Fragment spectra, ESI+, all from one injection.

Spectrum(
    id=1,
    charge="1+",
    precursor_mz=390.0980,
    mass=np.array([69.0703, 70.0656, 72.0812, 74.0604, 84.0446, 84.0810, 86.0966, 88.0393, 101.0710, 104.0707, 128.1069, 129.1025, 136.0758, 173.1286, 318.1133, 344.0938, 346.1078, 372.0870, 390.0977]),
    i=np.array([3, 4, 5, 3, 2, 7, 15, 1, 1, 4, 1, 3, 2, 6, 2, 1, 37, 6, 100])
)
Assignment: Mass differences fit H2O to 372.0870, CO2 to 346.1078. Ranked ion formulas (unconfirmed): C16H22Cl2N3O4+ 0.63; C15H16N7O4S+ 0.14. Top candidate: [M+H]+ of C16H21Cl2N3O4. Under C16H22Cl2N3O4+: fragments: 372.0870 C16H20Cl2N3O3+, 346.1078 C15H22Cl2N3O2+, 318.1133 C14H22Cl2N3O+, 173.1286 C8H17N2O2+, 136.0758 C8H10NO+, 129.1025 C6H13N2O+, 104.0707 C4H10NO2+, 86.0966 C5H12N+, 84.0810 C5H10N+, 84.0446 C4H6NO+, 74.0604 C3H8NO+, 72.0812 C4H10N+, 70.0656 C4H8N+, 69.0703 C5H9+. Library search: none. Retention 3.9 min.

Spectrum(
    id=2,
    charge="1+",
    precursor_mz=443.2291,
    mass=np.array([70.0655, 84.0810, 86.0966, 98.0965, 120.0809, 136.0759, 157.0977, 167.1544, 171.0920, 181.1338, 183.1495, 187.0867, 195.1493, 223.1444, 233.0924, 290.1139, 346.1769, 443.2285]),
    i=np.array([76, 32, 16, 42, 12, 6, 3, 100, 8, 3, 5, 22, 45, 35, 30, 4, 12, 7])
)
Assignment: Ranked ion formulas (unconfirmed): C23H31N4O5+ 0.61. Top candidate: [M+H]+ of C23H30N4O5. Under C23H31N4O5+: fragment formulas: 346.1769 C18H24N3O4+, 233.0924 C12H13N2O3+, 223.1444 C12H19N2O2+, 195.1493 C11H19N2O+, 187.0867 C11H11N2O+, 183.1495 C10H19N2O+, 171.0920 C11H11N2+, 167.1544 C10H19N2+, 136.0759 C8H10NO+, 120.0809 C8H10N+, 98.0965 C6H12N+, 86.0966 C5H12N+, 84.0810 C5H10N+, 70.0655 C4H8N+. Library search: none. Retention 3.3 min.

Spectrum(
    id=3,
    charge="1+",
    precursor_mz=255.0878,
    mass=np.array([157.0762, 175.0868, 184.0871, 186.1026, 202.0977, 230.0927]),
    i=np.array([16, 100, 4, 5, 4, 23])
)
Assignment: Small ions: 157.0762 C10H9N2+. Ranked ion formulas (unconfirmed): C13H11N4O2+ 0.85. Top candidate: [M+H]+ of C13H10N4O2. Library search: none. Retention 3.2 min.

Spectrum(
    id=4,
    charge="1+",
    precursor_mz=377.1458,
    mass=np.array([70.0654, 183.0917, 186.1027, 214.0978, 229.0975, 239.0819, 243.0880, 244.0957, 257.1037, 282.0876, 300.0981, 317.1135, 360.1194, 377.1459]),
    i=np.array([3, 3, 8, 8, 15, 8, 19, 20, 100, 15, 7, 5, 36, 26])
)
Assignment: Likely Riboflavin, Cc1cc2nc3c(=O)[nH]c(=O)nc-3n(CC(O)C(O)C(O)CO)c2cc1C (C17H20N4O6, [M+H]+). Retention 3.0 min.
Candidates for C17H20N4O6 [M+H]+, with the chance of each: Riboflavin, Cc1cc2nc3c(=O)[nH]c(=O)nc-3n(CC(O)C(O)C(O)CO)c2cc1C (0.80) | not listed (0.20)
Peak assignments: 377.1459 C17H21N4O6+ (precursor) | 360.1194 C17H18N3O6+ | 317.1135 C16H17N2O5+ | 300.0981 C15H14N3O4+ | 282.0876 C15H12N3O3+ | 257.1037 C13H13N4O2+ from *Cn1c2nc(=O)[nH]c(=O)c-2nc2cc(C)c(C)cc21 | 244.0957 C12H12N4O2+• | 243.0880 C12H11N4O2+ from *n1c2nc(=O)[nH]c(=O)c-2nc2cc(C)c(C)cc21 | 239.0819 C14H11N2O2+ | 229.0975 C13H13N2O2+ | 214.0978 C12H12N3O+ | 186.1027 C11H12N3+

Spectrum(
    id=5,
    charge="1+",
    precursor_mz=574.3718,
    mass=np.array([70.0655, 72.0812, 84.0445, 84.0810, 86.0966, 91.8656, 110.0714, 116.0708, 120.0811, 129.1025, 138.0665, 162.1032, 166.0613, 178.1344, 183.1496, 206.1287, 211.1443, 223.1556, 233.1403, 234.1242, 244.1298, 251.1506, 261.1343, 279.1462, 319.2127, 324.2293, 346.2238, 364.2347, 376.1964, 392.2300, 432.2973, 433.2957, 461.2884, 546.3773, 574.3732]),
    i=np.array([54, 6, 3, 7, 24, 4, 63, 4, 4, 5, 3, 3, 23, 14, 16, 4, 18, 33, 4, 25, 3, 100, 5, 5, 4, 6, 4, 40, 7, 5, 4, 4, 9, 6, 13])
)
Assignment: Likely formula C29H47N7O5 ([M+H]+, ion C29H48N7O5+). Retention 3.1 min.
Peak assignments: 574.3732 C29H48N7O5+ (precursor) | 546.3773 C28H48N7O4+ | 461.2884 C23H37N6O4+ | 432.2973 C23H38N5O3+ | 392.2300 C19H30N5O4+ | 364.2347 C18H30N5O3+ | 346.2238 C18H28N5O2+ | 324.2293 C17H30N3O3+ | 279.1462 C13H19N4O3+ | 261.1343 C13H17N4O2+ | 251.1506 C12H19N4O2+ | 234.1242 C12H16N3O2+ | 233.1403 C12H17N4O+ | 223.1556 C11H19N4O+ | 211.1443 C11H19N2O2+ | 183.1496 C10H19N2O+ | 178.1344 C10H16N3+ | 166.0613 C7H8N3O2+ | 129.1025 C6H13N2O+ | 120.0811 C8H10N+ | 116.0708 C5H10NO2+ | 110.0714 C5H8N3+ | 86.0966 C5H12N+ | 84.0810 C5H10N+ | 72.0812 C4H10N+ | 70.0655 C4H8N+

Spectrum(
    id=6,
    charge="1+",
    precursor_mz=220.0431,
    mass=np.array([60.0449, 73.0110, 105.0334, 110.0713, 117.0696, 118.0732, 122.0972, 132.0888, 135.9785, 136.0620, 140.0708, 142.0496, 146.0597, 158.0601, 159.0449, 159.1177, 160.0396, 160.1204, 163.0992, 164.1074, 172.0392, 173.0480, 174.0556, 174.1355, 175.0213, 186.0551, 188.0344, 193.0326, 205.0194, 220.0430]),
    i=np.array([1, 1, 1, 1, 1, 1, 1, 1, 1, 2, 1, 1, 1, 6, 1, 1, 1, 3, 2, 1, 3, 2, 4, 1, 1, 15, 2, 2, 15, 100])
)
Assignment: Likely metal adduct ion. Retention 3.9 min.

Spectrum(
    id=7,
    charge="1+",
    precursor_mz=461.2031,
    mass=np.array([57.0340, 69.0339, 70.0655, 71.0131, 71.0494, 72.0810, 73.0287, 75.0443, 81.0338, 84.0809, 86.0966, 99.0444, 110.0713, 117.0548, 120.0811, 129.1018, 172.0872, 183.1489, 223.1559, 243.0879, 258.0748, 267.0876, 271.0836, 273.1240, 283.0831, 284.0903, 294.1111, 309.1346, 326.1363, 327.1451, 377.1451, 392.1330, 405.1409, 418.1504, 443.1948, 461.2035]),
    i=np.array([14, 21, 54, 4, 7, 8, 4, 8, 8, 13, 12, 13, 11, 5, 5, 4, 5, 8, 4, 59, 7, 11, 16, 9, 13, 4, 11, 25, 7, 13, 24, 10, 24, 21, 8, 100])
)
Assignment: Ion formula probably C22H29N4O7+. Retention 3.7 min.
Peak assignments: 461.2035 C22H29N4O7+ (precursor) | 405.1409 C18H21N4O7+ | 392.1330 C17H20N4O7+• | 377.1451 C17H21N4O6+ | 326.1363 C16H22O7+• | 294.1111 C16H14N4O2+• | 283.0831 C14H11N4O3+ | 273.1240 C15H17N2O3+ | 271.0836 C13H11N4O3+ | 267.0876 C14H11N4O2+ | 258.0748 C12H10N4O3+• | 243.0879 C12H11N4O2+ | 223.1559 C11H19N4O+ | 183.1489 C10H19N2O+ | 172.0872 C10H10N3+ | 129.1018 C6H13N2O+ | 120.0811 C8H10N+ | 117.0548 C5H9O3+ | 110.0713 C5H8N3+ | 99.0444 C5H7O2+ | 86.0966 C5H12N+ | 84.0809 C5H10N+ | 81.0338 C5H5O+ | 75.0443 C3H7O2+ | 73.0287 C3H5O2+ | 72.0810 C4H10N+ | 71.0494 C4H7O+ | 71.0131 C3H3O2+ | 70.0655 C4H8N+ | 69.0339 C4H5O+ | 57.0340 C3H5O+

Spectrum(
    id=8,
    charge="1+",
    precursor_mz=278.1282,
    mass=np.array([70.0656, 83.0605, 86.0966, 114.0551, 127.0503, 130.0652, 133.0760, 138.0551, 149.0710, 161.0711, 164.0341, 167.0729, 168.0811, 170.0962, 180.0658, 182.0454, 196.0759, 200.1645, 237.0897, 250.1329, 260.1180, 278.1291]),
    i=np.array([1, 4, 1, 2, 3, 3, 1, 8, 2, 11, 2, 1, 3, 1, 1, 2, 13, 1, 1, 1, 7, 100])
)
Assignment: Likely formula C17H15N3O ([M+H]+, ion C17H16N3O+). Retention 3.3 min.
Peak assignments: 278.1291 C17H16N3O+ (precursor) | 260.1180 C17H14N3+ | 196.0759 C13H10NO+ | 170.0962 C12H12N+ | 168.0811 C12H10N+ | 161.0711 C9H9N2O+ | 149.0710 C8H9N2O+ | 133.0760 C8H9N2+ | 130.0652 C9H8N+ | 83.0605 C4H7N2+ | 70.0656 C4H8N+

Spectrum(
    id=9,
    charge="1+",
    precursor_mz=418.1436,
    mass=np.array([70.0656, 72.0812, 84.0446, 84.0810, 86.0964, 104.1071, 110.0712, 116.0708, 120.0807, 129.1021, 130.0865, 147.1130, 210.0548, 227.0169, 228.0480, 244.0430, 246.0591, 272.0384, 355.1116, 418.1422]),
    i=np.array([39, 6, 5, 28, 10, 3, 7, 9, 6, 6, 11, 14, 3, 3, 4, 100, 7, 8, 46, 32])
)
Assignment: Ranked ion formulas (unconfirmed): C20H24N3O5S+ 0.60. Top candidate: [M+H]+ of C20H23N3O5S. Under C20H24N3O5S+: fragment formulas: 355.1116 C19H19N2O3S+, 272.0384 C14H10NO3S+, 246.0591 C13H12NO2S+, 244.0430 C13H10NO2S+, 147.1130 C6H15N2O2+, 130.0865 C6H12NO2+, 129.1021 C6H13N2O+, 120.0807 C8H10N+, 116.0708 C5H10NO2+, 110.0712 C5H8N3+, 86.0964 C5H12N+, 84.0810 C5H10N+, 84.0446 C4H6NO+, 72.0812 C4H10N+, 70.0656 C4H8N+. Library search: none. Retention 3.5 min.

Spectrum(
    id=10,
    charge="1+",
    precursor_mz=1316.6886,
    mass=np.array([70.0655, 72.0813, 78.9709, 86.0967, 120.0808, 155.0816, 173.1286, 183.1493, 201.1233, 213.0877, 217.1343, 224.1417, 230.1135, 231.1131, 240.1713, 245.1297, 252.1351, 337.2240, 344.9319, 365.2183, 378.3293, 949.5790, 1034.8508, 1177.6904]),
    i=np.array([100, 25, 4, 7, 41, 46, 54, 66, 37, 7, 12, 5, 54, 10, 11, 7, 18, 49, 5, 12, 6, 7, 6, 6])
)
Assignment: Small ions: 173.1286 C8H17N2O2+, 155.0816 C7H11N2O2+, 120.0808 C8H10N+, 86.0967 C5H12N+, 72.0813 C4H10N+, 70.0655 C4H8N+. Often a marker: 120.0808 (phenylalanine immonium), 70.0655 (proline immonium); isomers are possible. No formula scored well. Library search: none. Retention 3.8 min.

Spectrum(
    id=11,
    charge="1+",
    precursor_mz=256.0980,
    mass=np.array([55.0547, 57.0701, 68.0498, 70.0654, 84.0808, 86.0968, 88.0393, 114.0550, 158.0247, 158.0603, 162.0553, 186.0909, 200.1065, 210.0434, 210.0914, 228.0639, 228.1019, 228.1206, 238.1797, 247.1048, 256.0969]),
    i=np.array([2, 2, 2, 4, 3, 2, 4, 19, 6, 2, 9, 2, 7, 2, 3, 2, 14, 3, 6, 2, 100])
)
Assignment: Ion formula probably C15H14NO3+. A better scan would help confirm this. Retention 3.9 min.
Peak assignments: 256.0969 C15H14NO3+ (precursor) | 228.1019 C14H14NO2+ | 210.0914 C14H12NO+ | 200.1065 C13H14NO+ | 186.0909 C12H12NO+ | 162.0553 C9H8NO2+ | 158.0603 C10H8NO+ | 114.0550 C5H8NO2+ | 88.0393 C3H6NO2+ | 70.0654 C4H8N+ | 68.0498 C4H6N+ | 55.0547 C4H7+

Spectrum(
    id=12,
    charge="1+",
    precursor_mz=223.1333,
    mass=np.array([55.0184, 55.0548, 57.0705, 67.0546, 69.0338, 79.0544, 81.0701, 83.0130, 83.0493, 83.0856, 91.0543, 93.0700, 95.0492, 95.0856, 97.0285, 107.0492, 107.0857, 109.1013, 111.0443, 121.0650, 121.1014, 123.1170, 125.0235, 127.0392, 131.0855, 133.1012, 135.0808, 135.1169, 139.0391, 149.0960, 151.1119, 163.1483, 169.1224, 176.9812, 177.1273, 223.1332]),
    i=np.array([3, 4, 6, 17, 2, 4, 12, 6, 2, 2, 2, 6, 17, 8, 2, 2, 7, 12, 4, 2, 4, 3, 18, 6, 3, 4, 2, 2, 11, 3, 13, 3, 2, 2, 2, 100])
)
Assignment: Ion formula probably C13H19O3+. This spectrum alone may not be enough to confirm it. Retention 3.8 min.
Peak assignments: 223.1332 C13H19O3+ (precursor) | 177.1273 C12H17O+ | 169.1224 C10H17O2+ | 151.1119 C10H15O+ | 149.0960 C10H13O+ | 139.0391 C7H7O3+ | 135.1169 C10H15+ | 135.0808 C9H11O+ | 133.1012 C10H13+ | 131.0855 C10H11+ | 127.0392 C6H7O3+ | 125.0235 C6H5O3+ | 123.1170 C9H15+ | 121.1014 C9H13+ | 121.0650 C8H9O+ | 111.0443 C6H7O2+ | 109.1013 C8H13+ | 107.0857 C8H11+ | 107.0492 C7H7O+ | 97.0285 C5H5O2+ | 95.0856 C7H11+ | 95.0492 C6H7O+ | 93.0700 C7H9+ | 91.0543 C7H7+ | 83.0856 C6H11+ | 83.0493 C5H7O+ | 83.0130 C4H3O2+ | 81.0701 C6H9+ | 79.0544 C6H7+ | 69.0338 C4H5O+ | 67.0546 C5H7+ | 57.0705 C4H9+ | 55.0548 C4H7+ | 55.0184 C3H3O+

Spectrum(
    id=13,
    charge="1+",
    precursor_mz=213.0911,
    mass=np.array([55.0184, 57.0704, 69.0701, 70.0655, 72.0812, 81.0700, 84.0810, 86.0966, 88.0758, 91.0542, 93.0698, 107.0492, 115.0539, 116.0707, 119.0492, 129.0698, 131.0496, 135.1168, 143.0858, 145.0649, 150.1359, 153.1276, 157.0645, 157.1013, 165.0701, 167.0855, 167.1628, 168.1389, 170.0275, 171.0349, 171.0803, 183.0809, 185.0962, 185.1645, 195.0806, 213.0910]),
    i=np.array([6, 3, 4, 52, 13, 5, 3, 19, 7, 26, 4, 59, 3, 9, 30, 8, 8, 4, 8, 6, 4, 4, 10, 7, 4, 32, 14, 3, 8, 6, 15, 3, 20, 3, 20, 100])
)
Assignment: The ion at 107.0492 would be the monomer if this is a proton-bound dimer. Mass differences fit H2O to 195.0806, CO to 185.0962, C2H2O to 171.0803, CH2O2 to 167.0855. Small ions: 157.1013 C12H13+, 157.0645 C11H9O+, 143.0858 C11H11+, 135.1168 C10H15+, 129.0698 C10H9+, 115.0539 C9H7+, 107.0492 C7H7O+, 93.0698 C7H9+, 91.0542 C7H7+, 88.0758 C4H10NO+, 86.0966 C5H12N+, 84.0810 C5H10N+, 81.0700 C6H9+, 72.0812 C4H10N+, 70.0655 C4H8N+, 55.0184 C3H3O+. Often a marker: 91.0542 (benzyl or tropylium), 86.0966 (leucine or isoleucine immonium), 70.0655 (proline immonium); isomers are possible. No formula scored well. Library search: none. Retention 3.8 min.

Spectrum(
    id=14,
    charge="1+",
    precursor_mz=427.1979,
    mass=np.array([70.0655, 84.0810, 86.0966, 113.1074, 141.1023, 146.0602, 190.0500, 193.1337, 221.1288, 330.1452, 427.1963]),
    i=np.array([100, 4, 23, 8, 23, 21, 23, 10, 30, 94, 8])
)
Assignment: Likely formula C22H26N4O5 ([M+H]+, ion C22H27N4O5+). Retention 2.9 min.
Peak assignments: 427.1963 C22H27N4O5+ (precursor) | 330.1452 C17H20N3O4+ | 221.1288 C12H17N2O2+ | 193.1337 C11H17N2O+ | 190.0500 C10H8NO3+ | 146.0602 C9H8NO+ | 141.1023 C7H13N2O+ | 113.1074 C6H13N2+ | 86.0966 C5H12N+ | 84.0810 C5H10N+ | 70.0655 C4H8N+

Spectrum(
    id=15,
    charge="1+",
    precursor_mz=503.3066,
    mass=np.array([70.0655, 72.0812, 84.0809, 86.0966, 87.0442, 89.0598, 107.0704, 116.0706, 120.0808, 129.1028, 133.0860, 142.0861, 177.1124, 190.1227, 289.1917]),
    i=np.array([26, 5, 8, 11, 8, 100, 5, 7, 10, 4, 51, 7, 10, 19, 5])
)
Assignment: Small ions: 142.0861 C7H12NO2+, 133.0860 C6H13O3+, 120.0808 C8H10N+, 116.0706 C5H10NO2+, 89.0598 C4H9O2+, 87.0442 C4H7O2+, 86.0966 C5H12N+, 84.0809 C5H10N+, 70.0655 C4H8N+. Often a marker: 133.0860 (polyethylene glycol unit), 89.0598 (polyethylene glycol unit), 70.0655 (proline immonium); isomers are possible. No formula scored well. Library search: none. Retention 2.9 min.

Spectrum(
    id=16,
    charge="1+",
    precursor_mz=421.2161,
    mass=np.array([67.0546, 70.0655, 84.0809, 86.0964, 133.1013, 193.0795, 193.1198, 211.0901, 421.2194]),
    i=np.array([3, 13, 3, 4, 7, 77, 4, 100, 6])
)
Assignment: Small ions: 133.1013 C10H13+, 70.0655 C4H8N+. Ranked ion formulas (unconfirmed): C22H33N2O4S+ 0.28. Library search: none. Retention 3.9 min.

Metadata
Study organism: Bacteria
Mass spectrometer: Q Exactive
Strain: JB182
Treatment: iron added
Data set: Cheese culture extracts 20190516
